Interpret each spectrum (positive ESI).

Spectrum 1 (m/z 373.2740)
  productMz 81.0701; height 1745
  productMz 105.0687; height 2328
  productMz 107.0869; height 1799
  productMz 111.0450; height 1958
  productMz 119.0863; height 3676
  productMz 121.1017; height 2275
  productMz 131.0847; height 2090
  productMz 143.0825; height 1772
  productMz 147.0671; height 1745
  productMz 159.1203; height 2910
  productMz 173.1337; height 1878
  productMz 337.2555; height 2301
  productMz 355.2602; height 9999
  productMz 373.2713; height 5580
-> Fragments with one fitting formula: 173.1337 C13H17+, 121.1017 C9H13+, 119.0863 C9H11+, 111.0450 C6H7O2+, 107.0869 C8H11+, 81.0701 C6H9+. No confident formula. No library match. Elutes at 208 s.

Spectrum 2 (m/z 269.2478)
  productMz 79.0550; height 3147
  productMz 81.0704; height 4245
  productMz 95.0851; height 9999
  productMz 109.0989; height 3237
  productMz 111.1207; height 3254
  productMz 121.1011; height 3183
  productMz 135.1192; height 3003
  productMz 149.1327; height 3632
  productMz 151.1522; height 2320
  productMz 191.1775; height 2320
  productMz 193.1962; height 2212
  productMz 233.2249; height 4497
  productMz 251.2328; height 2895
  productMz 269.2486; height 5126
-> Composition C17H33O2+; not identified further. This scan alone may not settle the call. Elutes at 258 s.

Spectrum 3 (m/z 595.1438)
  productMz 89.0601; height 668; annotation C4H9O2+
  productMz 98.9839; height 688
  productMz 149.0240; height 8280; annotation C8H5O3+
  productMz 150.0279; height 877
  productMz 193.0505; height 9999; annotation C10H9O4+
  productMz 194.0541; height 853
  productMz 237.0767; height 3635; annotation C12H13O5+
  productMz 359.0749; height 811
  productMz 385.0923; height 4492; annotation C20H17O8+
  productMz 429.1192; height 2055; annotation C22H21O9+
  productMz 517.3748; height 2300
  productMz 533.1154; height 584
  productMz 577.1339; height 2832; annotation C30H25O12+ loss of H2O
  productMz 578.1434; height 706
-> Tentatively O=C(O)c1ccc(C(=O)OCCOC(=O)c2ccc(C(=O)OCCOC(=O)c3ccc(C(=O)OCCO)cc3)cc2)cc1 (C30H26O13, [M+H]+). Elutes at 222 s.
Structure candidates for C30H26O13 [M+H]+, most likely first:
  O=C(O)c1ccc(C(=O)OCCOC(=O)c2ccc(C(=O)OCCOC(=O)c3ccc(C(=O)OCCO)cc3)cc2)cc1 (0.59)
  none of these (0.41)

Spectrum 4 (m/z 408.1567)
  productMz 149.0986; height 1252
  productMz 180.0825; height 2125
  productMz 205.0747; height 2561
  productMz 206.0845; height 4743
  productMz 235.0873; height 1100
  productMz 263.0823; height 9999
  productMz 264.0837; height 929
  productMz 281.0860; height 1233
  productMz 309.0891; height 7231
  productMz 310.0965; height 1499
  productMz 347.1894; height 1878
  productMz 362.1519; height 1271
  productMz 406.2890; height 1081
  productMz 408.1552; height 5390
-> Neutral losses: CH2O2 to 362.1519. No confident formula. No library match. Elutes at 202 s.

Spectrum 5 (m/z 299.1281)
  productMz 79.0543; height 1286; annotation C6H7+
  productMz 91.0554; height 1133; annotation C7H7+ benzyl/tropylium
  productMz 105.0679; height 1189
  productMz 107.0491; height 8095; annotation C7H7O+ from *Cc1cccc(O)c1
  productMz 121.0656; height 895; annotation C8H9O+
  productMz 121.1060; height 1021
  productMz 133.0645; height 9999; annotation C9H9O+
  productMz 135.1168; height 741; annotation C10H15+
  productMz 145.0649; height 2839; annotation C10H9O+
  productMz 159.0879; height 1468
  productMz 161.0541; height 825
  productMz 237.1494; height 1468
  productMz 263.1060; height 3818; annotation C18H15O2+ loss of 2 H2O
  productMz 281.1149; height 3454
-> Likely Enterolactone, O=C1OCC(Cc2cccc(O)c2)C1Cc1cccc(O)c1 (C18H18O4, [M+H]+). Likely class: Furanoid lignans. Elutes at 182 s.
Structure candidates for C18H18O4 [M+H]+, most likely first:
  Enterolactone, O=C1OCC(Cc2cccc(O)c2)C1Cc1cccc(O)c1 (0.83)
  none of these (0.17)

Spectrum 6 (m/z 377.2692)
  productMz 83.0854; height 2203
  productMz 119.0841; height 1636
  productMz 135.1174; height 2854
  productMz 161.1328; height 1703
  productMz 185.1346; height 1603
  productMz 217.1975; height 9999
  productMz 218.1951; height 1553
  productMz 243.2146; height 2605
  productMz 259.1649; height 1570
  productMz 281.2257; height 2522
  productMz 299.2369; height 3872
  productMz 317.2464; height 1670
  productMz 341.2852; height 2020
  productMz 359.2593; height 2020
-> Composition C23H37O4+; not identified further. Elutes at 251 s.

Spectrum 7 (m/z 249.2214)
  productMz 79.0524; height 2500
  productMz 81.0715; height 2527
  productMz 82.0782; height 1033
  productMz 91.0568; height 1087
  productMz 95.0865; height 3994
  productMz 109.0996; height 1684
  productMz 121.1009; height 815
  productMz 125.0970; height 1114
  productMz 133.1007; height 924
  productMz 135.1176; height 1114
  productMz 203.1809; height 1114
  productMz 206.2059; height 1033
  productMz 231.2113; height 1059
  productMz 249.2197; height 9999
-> Neutral losses: H2O to 231.2113, C2H6O to 203.1809. Fragments with one fitting formula: 135.1176 C10H15+, 125.0970 C8H13O+, 121.1009 C9H13+, 95.0865 C7H11+. No confident formula. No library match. Elutes at 254 s.

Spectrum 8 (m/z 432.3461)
  productMz 105.0704; height 484; annotation C8H9+
  productMz 112.0759; height 1307; annotation C6H10NO+
  productMz 121.1030; height 527
  productMz 124.1110; height 544
  productMz 161.1331; height 506; annotation C12H17+
  productMz 163.1140; height 548
  productMz 255.2125; height 771; annotation C19H27+
  productMz 273.2183; height 1277
  productMz 412.3234; height 801
  productMz 414.3370; height 9999; annotation C27H44NO2+ loss of H2O
  productMz 415.3412; height 3994
  productMz 430.2862; height 1885
  productMz 430.3283; height 2279
  productMz 432.3444; height 1654; annotation C27H46NO3+ precursor
-> Composition C27H46NO3+; not identified further. This scan alone may not settle the call. Elutes at 193 s.

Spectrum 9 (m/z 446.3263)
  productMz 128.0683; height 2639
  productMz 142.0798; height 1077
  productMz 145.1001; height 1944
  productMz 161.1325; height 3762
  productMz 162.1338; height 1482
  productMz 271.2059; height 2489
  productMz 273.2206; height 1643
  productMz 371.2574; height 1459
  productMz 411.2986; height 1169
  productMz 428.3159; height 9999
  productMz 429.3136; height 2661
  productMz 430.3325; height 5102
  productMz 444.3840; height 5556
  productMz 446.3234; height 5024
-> Neutral losses: H2O to 428.3159. Fragments with one fitting formula: 161.1325 C12H17+. No confident formula. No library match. Elutes at 188 s.

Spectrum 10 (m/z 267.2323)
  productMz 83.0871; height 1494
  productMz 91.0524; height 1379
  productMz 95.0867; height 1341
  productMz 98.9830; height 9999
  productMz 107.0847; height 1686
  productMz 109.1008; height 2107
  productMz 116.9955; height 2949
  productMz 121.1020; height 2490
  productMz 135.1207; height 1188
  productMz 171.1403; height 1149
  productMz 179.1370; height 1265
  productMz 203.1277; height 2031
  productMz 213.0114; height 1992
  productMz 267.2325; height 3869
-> Tentative composition C17H31O2+. Some main peaks are unassigned, so the spectrum may be mixed. Elutes at 224 s.

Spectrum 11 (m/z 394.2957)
  productMz 95.0840; height 401
  productMz 97.0638; height 392
  productMz 109.1029; height 564
  productMz 114.0602; height 384
  productMz 118.0500; height 4636; annotation C4H8NO3+
  productMz 133.1084; height 458
  productMz 159.1191; height 376
  productMz 180.0669; height 360; annotation C9H10NO3+
  productMz 217.1581; height 442
  productMz 219.2109; height 523; annotation C16H27+
  productMz 294.2404; height 736
  productMz 299.2369; height 482; annotation C21H31O+ loss of C2H9NO3
  productMz 308.2670; height 368
  productMz 394.2965; height 9999; annotation C23H40NO4+ precursor
-> Tentative composition C23H40NO4+. Elutes at 228 s.

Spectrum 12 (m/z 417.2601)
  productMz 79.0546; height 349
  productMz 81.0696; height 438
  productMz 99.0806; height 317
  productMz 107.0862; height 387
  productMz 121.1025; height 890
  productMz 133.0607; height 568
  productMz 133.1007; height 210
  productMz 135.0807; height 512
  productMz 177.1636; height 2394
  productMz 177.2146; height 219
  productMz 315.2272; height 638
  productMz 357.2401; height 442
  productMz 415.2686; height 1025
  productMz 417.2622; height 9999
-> Neutral losses: C2H4O2 to 357.2401. Fragments with one fitting formula: 121.1025 C9H13+, 107.0862 C8H11+, 81.0696 C6H9+, 79.0546 C6H7+. No confident formula. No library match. Elutes at 247 s.

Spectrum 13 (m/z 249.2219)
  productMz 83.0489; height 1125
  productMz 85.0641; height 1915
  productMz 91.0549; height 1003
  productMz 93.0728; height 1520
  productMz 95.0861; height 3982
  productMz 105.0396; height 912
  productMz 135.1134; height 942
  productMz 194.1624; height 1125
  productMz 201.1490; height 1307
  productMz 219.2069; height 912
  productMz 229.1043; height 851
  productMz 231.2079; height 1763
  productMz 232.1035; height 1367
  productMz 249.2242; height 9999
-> Fragments with one fitting formula: 95.0861 C7H11+, 91.0549 C7H7+. No confident formula. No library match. Elutes at 223 s.

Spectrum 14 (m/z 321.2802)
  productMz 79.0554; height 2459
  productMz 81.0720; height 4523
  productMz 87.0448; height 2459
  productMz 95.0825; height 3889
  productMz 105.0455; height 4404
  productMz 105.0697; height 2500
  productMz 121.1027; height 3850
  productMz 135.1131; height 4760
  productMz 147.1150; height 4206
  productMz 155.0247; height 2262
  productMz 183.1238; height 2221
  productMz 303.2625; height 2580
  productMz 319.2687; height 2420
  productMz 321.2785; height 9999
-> Composition C21H37O2+; not identified further. Some main peaks are unassigned, so the spectrum may be mixed. Elutes at 226 s.

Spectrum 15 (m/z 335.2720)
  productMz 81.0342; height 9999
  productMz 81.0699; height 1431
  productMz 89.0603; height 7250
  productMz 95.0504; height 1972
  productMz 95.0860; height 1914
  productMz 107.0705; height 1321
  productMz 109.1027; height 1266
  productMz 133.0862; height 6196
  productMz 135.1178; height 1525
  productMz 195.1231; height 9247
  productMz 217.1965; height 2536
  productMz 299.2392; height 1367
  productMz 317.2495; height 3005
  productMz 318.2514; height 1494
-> Fragments with one fitting formula: 135.1178 C10H15+, 107.0705 C4H11O3+, 95.0860 C7H11+, 95.0504 C6H7O+, 89.0603 C4H9O2+, 81.0699 C6H9+, 81.0342 C5H5O+. No confident formula. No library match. Elutes at 245 s.

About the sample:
Organism: Homo sapiens
Acquired on: maXis
Sample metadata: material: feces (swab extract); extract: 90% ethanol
Title: AMG 500 09202016
Tags: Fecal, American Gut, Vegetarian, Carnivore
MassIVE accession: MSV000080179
